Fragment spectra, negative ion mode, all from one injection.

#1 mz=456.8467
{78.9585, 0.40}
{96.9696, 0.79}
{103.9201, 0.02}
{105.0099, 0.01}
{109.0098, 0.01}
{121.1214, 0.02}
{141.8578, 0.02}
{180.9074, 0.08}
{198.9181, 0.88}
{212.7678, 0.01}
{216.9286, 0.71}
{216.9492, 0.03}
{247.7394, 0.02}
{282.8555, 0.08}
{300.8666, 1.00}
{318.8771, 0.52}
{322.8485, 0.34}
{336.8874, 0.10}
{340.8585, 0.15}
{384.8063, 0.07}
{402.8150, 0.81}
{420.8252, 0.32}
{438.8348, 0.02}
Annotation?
Reads as inorganic or metal-containing ion.

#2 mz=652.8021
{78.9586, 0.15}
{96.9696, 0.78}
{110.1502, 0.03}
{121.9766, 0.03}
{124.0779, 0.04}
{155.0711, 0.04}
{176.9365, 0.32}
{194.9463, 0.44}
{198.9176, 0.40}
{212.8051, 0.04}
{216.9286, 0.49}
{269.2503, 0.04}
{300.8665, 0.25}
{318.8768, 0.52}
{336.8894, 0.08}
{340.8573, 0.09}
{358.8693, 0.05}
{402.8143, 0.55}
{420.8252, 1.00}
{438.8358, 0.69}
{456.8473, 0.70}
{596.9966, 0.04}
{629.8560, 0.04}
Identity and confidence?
Reads as inorganic or metal-containing ion.

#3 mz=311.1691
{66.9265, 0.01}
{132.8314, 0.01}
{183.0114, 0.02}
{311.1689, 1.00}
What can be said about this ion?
Ion formula probably C17H27O3S-.
Possible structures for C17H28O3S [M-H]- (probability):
- C11-LAS, CCCCCCC(CCCC)c1ccc(S(=O)(=O)O)cc1 23%
- 4-undecan-3-ylbenzenesulfonic acid, CCCCCCCCC(CC)c1ccc(S(=O)(=O)O)cc1 4%
- none of these 73%
Assigned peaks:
- m/z 183.0114 C8H7O3S- (C9H20 lost)
- m/z 311.1689 C17H27O3S- precursor

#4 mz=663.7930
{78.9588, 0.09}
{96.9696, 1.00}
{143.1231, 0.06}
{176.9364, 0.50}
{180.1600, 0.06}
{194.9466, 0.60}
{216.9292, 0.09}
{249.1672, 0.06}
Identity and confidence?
Reads as inorganic or metal-containing ion.

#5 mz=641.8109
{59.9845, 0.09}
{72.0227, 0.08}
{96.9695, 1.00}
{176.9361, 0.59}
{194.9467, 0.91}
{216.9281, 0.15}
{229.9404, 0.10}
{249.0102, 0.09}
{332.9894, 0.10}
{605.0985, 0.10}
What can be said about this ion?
Reads as inorganic or metal-containing ion.

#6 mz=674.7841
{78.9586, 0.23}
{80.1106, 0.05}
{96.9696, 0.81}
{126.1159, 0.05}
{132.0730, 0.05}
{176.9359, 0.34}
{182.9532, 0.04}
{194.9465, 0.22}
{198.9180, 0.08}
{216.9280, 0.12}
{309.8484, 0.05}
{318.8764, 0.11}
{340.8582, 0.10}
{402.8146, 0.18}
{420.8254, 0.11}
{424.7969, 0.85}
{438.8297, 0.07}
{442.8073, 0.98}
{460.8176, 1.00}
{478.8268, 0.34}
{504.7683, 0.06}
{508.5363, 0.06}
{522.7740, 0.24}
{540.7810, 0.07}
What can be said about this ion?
Reads as inorganic or metal-containing ion.

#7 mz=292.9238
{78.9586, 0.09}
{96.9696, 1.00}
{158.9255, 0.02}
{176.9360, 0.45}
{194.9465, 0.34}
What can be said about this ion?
Reads as inorganic or metal-containing ion.

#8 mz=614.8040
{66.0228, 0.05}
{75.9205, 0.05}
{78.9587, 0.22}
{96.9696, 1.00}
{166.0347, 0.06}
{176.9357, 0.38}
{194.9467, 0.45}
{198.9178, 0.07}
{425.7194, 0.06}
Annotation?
Reads as inorganic or metal-containing ion.

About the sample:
Species: Homo sapiens
Acquired on: Thermo Q Exactive Orbitrap
Extract: butanol-methanol (1:1)
Material: LNCaP AI cells
Method: negative polarity, reversed-phase C18
Strain: LNCaP AI
Sample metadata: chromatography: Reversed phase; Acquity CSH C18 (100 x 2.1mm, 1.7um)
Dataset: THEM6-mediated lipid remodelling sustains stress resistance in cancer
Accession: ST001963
